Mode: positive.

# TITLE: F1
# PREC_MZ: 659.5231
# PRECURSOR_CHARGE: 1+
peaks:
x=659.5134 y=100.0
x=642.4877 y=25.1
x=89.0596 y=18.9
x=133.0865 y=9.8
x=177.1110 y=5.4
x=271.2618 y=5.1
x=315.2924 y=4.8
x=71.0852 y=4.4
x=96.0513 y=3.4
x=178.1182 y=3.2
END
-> Neutral losses: NH3 to 642.4877. Low-mass fragments fit 133.0865 C6H13O3+, 89.0596 C4H9O2+, 71.0852 C5H11+. Commonly read as 133.0865 (polyethylene glycol unit), 89.0596 (polyethylene glycol unit), though other structures fit. Formula: undetermined. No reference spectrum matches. RT 203 s.

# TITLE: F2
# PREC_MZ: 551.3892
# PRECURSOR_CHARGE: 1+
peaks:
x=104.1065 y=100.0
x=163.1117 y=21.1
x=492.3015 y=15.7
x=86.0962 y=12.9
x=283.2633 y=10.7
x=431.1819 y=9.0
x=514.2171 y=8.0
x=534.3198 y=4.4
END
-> Tentatively Celivarone, CCCCc1oc2ccc(C(=O)OC(C)C)cc2c1C(=O)c1ccc(CCCN(CCCC)CCCC)cc1 (C34H47NO4, [M+NH4]+). RT 216 s.
Annotated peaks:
  m/z 283.2633 C18H35O2+
  m/z 163.1117 C11H15O+
  m/z 104.1065 C5H14NO+
  m/z 86.0962 C5H12N+
Chance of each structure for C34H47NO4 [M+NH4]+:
  53% Celivarone, CCCCc1oc2ccc(C(=O)OC(C)C)cc2c1C(=O)c1ccc(CCCN(CCCC)CCCC)cc1
  47% none of these

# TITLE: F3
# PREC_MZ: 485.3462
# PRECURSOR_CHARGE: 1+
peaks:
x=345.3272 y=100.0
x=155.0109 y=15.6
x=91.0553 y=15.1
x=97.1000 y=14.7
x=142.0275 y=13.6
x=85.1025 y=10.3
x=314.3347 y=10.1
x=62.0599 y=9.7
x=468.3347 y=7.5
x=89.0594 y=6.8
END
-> Low-mass fragments fit 97.1000 C7H13+, 89.0594 C4H9O2+, 62.0599 C2H8NO+. Formula: undetermined. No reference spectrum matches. RT 224 s.

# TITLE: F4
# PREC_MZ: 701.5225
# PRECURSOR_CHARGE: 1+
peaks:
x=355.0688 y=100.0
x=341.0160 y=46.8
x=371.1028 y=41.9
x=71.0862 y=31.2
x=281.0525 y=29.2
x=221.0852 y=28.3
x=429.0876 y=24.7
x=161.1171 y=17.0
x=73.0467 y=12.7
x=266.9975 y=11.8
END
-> Low-mass fragments fit 71.0862 C5H11+. Formula: undetermined. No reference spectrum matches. RT 293 s.

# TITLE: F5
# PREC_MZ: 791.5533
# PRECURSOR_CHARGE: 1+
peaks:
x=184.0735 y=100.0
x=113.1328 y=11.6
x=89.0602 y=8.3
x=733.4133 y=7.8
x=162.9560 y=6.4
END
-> Low-mass fragments fit 113.1328 C8H17+, 89.0602 C4H9O2+. Formula: undetermined. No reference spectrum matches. RT 352 s.

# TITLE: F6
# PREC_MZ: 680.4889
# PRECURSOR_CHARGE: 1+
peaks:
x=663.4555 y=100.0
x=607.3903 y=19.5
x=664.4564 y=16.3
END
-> Likely Tris(2,4-di-tert-butylphenyl)phosphate, CC(C)(C)c1ccc(OP(=O)(Oc2ccc(C(C)(C)C)cc2C(C)(C)C)Oc2ccc(C(C)(C)C)cc2C(C)(C)C)c(C(C)(C)C)c1 (C42H63O4P, [M+NH4]+). Class: Organic phosphoric acids and derivatives. A better scan would help confirm this. RT 392 s.
Annotated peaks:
  m/z 663.4555 C42H64O4P+
  m/z 607.3903 C38H56O4P+
Chance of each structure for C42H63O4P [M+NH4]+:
  75% Tris(2,4-di-tert-butylphenyl)phosphate, CC(C)(C)c1ccc(OP(=O)(Oc2ccc(C(C)(C)C)cc2C(C)(C)C)Oc2ccc(C(C)(C)C)cc2C(C)(C)C)c(C(C)(C)C)c1
  25% none of these

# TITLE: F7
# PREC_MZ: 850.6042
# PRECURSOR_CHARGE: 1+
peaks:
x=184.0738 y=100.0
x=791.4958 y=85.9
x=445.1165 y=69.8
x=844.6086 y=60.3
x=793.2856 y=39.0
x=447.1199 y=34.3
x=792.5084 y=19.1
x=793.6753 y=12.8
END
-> Likely formula C48H84NO9P ([M+H]+, ion C48H85NO9P+). RT 396 s.

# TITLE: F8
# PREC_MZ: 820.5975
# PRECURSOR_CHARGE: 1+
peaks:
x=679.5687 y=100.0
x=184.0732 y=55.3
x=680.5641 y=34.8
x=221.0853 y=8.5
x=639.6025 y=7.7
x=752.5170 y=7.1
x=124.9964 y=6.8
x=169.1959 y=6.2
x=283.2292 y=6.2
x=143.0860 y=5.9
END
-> Neutral losses: C2H8NO4P to 679.5687. Low-mass fragments fit 169.1959 C12H25+, 143.0860 C11H11+. Formula: undetermined. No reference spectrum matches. RT 407 s.

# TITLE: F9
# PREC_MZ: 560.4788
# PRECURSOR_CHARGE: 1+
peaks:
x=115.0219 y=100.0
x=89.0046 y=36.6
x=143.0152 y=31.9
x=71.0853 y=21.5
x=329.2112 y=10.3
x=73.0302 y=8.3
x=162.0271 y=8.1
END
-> [M+NH4]+ of C32H62O4S; a weak lead is dodecyl 3-(3-oxo-3-tetradecoxypropyl)sulfanylpropanoate, CCCCCCCCCCCCCCOC(=O)CCSCCC(=O)OCCCCCCCCCCCC or something close to it. RT 410 s.
Annotated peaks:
  m/z 143.0152 C6H7O2S+
  m/z 115.0219 C5H7OS+
  m/z 89.0046 C3H5OS+
  m/z 71.0853 C5H11+
Chance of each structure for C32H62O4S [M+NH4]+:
  63% dodecyl 3-(3-oxo-3-tetradecoxypropyl)sulfanylpropanoate, CCCCCCCCCCCCCCOC(=O)CCSCCC(=O)OCCCCCCCCCCCC
  37% none of these

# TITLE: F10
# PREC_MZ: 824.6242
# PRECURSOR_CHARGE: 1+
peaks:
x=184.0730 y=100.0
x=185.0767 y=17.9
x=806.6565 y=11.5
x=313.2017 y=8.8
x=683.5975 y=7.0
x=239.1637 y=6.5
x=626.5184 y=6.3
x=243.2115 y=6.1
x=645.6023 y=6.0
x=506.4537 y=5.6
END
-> Best ion formula, uncertain: C47H87NO8P+. RT 412 s.
Annotated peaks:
  m/z 683.5975 C45H79O4+
  m/z 506.4537 C32H60NO3+
  m/z 313.2017 C17H29O5+
  m/z 243.2115 C18H27+
  m/z 239.1637 C14H23O3+
  m/z 184.0730 C5H15NO4P+

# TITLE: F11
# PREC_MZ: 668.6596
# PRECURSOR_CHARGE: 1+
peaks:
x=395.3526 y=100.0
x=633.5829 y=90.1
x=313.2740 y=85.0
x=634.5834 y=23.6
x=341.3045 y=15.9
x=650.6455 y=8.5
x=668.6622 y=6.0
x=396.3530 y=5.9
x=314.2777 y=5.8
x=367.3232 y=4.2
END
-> Composition C42H86NO4+; not identified further. Much of the strong signal is not assigned to this ion. RT 436 s.

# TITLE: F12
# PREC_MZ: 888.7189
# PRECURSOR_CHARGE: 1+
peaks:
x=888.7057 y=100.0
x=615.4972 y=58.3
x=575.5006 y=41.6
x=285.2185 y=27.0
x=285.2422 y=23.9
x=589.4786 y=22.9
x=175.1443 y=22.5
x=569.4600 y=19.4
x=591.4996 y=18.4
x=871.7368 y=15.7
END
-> Best ion formula, uncertain: C57H94NO6+. Class: Glycerolipids. RT 444 s.
Annotated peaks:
  m/z 888.7057 precursor
  m/z 615.4972 C39H67O5+
  m/z 591.4996 C37H67O5+
  m/z 589.4786 C37H65O5+
  m/z 575.5006 C37H67O4+
  m/z 569.4600 C40H59NO+•
  m/z 285.2422 C17H33O3+

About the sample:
Mass spectrometer: 6560 Q-TOF LC/MS
Study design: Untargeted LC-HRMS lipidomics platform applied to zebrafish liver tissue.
Sample metadata: run type: pooled QC
Study: Lipidomics of zebrafish liver tissues
Tags: lipidomics
